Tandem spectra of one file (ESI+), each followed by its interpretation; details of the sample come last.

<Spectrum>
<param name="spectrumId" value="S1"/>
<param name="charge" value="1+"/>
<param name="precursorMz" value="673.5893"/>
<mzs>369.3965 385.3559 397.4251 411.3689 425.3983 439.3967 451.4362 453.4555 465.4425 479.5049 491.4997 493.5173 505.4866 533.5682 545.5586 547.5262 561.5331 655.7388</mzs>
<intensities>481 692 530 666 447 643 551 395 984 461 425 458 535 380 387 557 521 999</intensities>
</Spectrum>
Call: Tentative composition C47H77O2+. Another ion of the same compound would help confirm this. tR 4313 s.

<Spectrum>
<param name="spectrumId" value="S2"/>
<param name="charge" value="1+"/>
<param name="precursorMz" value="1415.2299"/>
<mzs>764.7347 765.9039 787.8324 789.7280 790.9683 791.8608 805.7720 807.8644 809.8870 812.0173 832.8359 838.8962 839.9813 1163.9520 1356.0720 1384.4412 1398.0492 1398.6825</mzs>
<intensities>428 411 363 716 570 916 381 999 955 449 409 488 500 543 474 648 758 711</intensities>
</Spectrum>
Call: Tentative composition C98H160NO4+. Another ion of the same compound would help confirm this. Much of the strong signal is not assigned to this ion. tR 4315 s.

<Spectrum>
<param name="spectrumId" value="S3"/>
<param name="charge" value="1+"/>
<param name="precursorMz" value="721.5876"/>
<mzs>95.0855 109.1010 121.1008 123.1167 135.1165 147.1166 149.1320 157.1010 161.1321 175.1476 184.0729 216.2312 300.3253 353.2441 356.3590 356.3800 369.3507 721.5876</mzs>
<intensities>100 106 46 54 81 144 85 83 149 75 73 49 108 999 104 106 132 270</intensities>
<assignment>"C7H11+" "C8H13+" "C9H13+" "C9H15+" "C10H15+" "C11H15+" "C11H17+" "C12H13+" "C12H17+" "C13H19+" "" "" "" "C22H34NaO2+" "" "" "" "precursor"</assignment>
</Spectrum>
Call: A weak lead: CE 22:5, C49H78O2, [M+Na]+. tR 4317 s.

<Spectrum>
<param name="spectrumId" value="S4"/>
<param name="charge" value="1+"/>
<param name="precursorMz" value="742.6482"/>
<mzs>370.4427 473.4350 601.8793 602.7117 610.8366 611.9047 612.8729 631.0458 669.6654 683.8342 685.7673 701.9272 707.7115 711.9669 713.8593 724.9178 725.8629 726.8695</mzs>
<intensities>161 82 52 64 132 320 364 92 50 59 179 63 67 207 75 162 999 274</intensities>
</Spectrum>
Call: Tentative composition C51H84NO2+. tR 4321 s.

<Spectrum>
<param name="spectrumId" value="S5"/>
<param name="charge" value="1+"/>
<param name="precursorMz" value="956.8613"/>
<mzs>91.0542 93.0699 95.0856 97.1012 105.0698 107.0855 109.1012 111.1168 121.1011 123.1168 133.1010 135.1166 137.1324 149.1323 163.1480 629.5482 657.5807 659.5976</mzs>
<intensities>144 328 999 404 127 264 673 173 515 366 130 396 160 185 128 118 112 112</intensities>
<assignment>"C7H7+" "C7H9+" "C7H11+" "C7H13+" "C8H9+" "C8H11+" "C8H13+" "C8H15+" "C9H13+" "C9H15+" "C10H13+" "C10H15+" "C10H17+" "C11H17+" "C12H19+" "C41H73O4+" "C43H77O4+" "C43H79O4+"</assignment>
</Spectrum>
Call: Ion C61H114NO6+, likely [M+NH4]+ of C61H110O6; structure open. Class: Glycerolipids. tR 4321 s.

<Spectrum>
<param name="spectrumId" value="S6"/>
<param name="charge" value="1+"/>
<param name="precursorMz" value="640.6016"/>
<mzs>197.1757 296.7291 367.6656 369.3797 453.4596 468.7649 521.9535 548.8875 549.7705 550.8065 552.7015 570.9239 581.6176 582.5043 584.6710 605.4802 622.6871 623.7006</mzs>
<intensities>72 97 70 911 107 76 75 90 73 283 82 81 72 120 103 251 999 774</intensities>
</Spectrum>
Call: Tentative composition C43H78NO2+. This scan alone may not settle the call. tR 4325 s.

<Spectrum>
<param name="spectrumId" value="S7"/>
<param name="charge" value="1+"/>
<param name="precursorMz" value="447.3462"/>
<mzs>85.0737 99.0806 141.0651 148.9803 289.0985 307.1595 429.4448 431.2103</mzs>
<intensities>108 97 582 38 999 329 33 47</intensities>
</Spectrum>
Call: Tentative composition C28H47O4+. Much of the strong signal is not assigned to this ion. tR 4325 s.

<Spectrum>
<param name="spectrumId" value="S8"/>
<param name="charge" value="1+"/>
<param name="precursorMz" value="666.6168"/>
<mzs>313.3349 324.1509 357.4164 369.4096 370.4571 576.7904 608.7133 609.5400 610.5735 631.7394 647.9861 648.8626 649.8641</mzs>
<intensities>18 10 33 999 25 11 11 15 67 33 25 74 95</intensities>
<assignment>"" "" "" "C25H53O+" "" "" "" "" "" "" "" "" ""</assignment>
</Spectrum>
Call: Probably CE 18:2, C45H76O2, as [M+NH4]+. This scan alone may not settle the call. tR 4328 s.

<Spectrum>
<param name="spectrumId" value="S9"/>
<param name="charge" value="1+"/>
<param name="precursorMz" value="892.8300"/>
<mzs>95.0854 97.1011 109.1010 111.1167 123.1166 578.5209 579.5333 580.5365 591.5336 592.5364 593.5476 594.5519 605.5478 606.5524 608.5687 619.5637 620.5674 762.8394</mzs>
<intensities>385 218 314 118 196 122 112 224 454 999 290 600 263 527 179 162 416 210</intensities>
<assignment>"C7H11+" "C7H13+" "C8H13+" "C8H15+" "C9H15+" "" "C37H71O4+" "" "C38H71O4+" "" "C38H73O4+" "" "C39H73O4+" "" "" "C40H75O4+" "" "C52H108NO+"</assignment>
</Spectrum>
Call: The ion is C56H110NO6+. tR 4330 s.

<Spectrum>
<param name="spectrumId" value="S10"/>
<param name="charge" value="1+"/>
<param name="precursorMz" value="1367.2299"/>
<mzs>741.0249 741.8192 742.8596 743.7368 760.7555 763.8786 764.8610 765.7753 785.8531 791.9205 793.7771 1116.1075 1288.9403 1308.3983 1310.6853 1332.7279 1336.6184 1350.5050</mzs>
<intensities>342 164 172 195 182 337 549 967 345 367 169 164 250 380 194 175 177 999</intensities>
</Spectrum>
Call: Tentative composition C94H160NO4+. Another ion of the same compound would help confirm this. Much of the strong signal is not assigned to this ion. tR 4343 s.

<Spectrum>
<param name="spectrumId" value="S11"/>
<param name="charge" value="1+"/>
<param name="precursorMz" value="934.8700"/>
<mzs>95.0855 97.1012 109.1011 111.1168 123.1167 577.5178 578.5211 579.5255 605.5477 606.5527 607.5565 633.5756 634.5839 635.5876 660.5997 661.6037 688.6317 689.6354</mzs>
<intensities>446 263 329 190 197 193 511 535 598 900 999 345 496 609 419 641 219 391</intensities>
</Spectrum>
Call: Tentative composition C59H114NO6+. What was isolated is the M+2 isotope of that ion. tR 4345 s.

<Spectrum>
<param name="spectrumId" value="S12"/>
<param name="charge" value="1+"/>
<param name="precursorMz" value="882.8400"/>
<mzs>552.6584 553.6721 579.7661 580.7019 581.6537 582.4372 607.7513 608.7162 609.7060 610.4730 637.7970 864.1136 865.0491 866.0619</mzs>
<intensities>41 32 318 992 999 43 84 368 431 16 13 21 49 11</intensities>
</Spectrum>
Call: Tentative composition C55H110NO6+. What was isolated is the M+2 isotope of that ion. tR 4346 s.

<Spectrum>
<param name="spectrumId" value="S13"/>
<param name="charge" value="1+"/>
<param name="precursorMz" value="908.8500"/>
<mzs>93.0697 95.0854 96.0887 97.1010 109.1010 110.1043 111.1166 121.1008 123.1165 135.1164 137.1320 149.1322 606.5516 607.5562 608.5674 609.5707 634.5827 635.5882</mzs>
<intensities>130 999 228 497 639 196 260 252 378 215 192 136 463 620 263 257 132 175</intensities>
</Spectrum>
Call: Small ions: 149.1322 C11H17+, 137.1320 C10H17+, 135.1164 C10H15+, 123.1165 C9H15+, 121.1008 C9H13+, 111.1166 C8H15+, 109.1010 C8H13+, 97.1010 C7H13+, 95.0854 C7H11+, 93.0697 C7H9+. tR 4346 s.

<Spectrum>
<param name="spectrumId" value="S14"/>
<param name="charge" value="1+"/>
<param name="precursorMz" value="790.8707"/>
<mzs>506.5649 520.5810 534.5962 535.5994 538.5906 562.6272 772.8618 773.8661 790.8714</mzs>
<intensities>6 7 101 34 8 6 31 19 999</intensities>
<assignment>"C35H72N+" "C36H74N+" "C37H76N+" "" "C36H76NO+" "C39H80N+" "C54H110N+ (H2O lost)" "" "precursor"</assignment>
</Spectrum>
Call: Tentatively N,N-dioctadecyloctadecan-1-amine oxide, CCCCCCCCCCCCCCCCCC[N+]([O-])(CCCCCCCCCCCCCCCCCC)CCCCCCCCCCCCCCCCCC or a related isomer (C54H111NO, [M+H]+). tR 4349 s.
Structure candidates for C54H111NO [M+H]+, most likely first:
- N,N-dioctadecyloctadecan-1-amine oxide, CCCCCCCCCCCCCCCCCC[N+]([O-])(CCCCCCCCCCCCCCCCCC)CCCCCCCCCCCCCCCCCC: 60%
- not listed: 40%

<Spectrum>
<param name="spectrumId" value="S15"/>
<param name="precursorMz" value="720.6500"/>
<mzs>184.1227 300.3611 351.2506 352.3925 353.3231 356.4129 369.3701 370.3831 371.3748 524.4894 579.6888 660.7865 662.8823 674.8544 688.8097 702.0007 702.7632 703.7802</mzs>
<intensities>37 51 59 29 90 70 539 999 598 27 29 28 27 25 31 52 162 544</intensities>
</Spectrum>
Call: Tentative composition C45H86NO5+. This scan alone may not settle the call. tR 4350 s.

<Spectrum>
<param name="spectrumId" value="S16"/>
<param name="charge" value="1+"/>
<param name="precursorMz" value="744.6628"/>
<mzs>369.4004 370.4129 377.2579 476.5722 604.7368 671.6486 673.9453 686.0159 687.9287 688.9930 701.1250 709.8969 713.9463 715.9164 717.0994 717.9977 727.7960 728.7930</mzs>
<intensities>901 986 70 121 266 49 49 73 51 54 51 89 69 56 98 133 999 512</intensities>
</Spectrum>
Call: Tentative composition C51H86NO2+. This scan alone may not settle the call. tR 4357 s.

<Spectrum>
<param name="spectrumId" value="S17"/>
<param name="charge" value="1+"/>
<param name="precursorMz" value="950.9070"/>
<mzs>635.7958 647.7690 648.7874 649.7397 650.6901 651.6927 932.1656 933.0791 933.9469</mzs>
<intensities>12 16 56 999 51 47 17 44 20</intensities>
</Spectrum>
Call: Tentative composition C60H120NO6+. This scan alone may not settle the call. tR 4361 s.

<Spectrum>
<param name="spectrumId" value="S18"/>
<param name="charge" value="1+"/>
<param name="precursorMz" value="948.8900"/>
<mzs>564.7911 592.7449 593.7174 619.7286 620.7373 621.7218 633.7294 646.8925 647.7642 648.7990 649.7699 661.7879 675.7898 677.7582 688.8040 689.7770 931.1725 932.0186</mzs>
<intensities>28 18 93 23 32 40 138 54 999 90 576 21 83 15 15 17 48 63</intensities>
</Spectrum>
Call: The ion is C60H118NO6+. This scan alone may not settle the call. tR 4363 s.

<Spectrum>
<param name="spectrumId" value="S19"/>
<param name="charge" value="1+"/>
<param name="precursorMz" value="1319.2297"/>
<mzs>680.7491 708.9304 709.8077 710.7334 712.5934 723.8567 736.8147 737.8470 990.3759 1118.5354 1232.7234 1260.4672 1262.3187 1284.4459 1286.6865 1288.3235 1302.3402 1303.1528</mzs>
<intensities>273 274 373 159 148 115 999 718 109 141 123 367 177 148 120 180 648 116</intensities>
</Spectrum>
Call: Tentative composition C90H160NO4+. Another ion of the same compound would help confirm this. Much of the strong signal is not assigned to this ion. tR 4367 s.

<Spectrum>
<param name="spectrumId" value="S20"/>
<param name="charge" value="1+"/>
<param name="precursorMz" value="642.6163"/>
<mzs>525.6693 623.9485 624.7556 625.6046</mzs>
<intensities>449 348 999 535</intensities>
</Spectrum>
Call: Tentative composition C43H80NO2+. tR 4379 s.

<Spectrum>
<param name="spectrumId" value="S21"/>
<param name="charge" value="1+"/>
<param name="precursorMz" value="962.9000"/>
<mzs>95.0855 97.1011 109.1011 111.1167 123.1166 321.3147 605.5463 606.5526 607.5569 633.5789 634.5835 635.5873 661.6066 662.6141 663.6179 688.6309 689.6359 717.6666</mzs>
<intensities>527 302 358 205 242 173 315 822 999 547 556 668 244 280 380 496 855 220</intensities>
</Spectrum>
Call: Tentative composition C61H118NO6+. Class: Glycerolipids. What was isolated is the M+2 isotope of that ion. tR 4381 s.

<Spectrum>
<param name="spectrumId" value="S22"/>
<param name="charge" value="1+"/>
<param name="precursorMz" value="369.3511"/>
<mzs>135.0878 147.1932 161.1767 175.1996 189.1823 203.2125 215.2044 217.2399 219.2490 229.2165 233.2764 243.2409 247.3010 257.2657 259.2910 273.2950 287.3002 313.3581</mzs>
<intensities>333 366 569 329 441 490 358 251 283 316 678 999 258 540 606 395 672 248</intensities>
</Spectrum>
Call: The ion is C27H45+. This scan alone may not settle the call. Much of the strong signal is not assigned to this ion. tR 4383 s.

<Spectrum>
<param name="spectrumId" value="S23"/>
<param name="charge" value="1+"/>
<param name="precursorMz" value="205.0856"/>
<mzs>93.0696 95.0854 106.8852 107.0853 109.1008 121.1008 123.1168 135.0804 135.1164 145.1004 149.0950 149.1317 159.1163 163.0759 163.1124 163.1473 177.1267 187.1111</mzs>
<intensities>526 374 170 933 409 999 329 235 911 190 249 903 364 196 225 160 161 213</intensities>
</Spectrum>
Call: The ion is C12H13O3+. tR 4391 s.

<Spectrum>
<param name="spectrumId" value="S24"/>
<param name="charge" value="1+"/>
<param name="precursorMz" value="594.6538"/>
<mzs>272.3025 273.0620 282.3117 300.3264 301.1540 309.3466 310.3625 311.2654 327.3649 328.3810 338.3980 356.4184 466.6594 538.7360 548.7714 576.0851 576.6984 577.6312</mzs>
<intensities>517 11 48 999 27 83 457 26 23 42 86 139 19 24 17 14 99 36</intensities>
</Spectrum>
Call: Tentative composition C40H84NO+. tR 4392 s.

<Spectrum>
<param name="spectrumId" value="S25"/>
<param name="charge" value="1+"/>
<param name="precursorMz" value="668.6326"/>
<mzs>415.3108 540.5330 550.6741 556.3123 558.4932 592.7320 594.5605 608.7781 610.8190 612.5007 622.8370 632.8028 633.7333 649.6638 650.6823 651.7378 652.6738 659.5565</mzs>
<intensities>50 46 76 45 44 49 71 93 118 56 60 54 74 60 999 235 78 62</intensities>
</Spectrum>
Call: Tentative composition C45H82NO2+. This scan alone may not settle the call. tR 4394 s.

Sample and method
Species: Homo sapiens
MS platform: LTQ Orbitrap Velos
Study design: Lipidomics of primary human lung fibroblasts infected with recombinant MERS coronavirus (icMERS-CoV) or mock-infected, sampled over a 0 to 48 h time course. The design aims to capture host lipid responses to infection.
Sample metadata: treatment: icMERS-CoV infection; material: primary lung fibroblasts; method: lipidomics LC-MS/MS, HSST3 column, positive mode; time: 12 h
Project: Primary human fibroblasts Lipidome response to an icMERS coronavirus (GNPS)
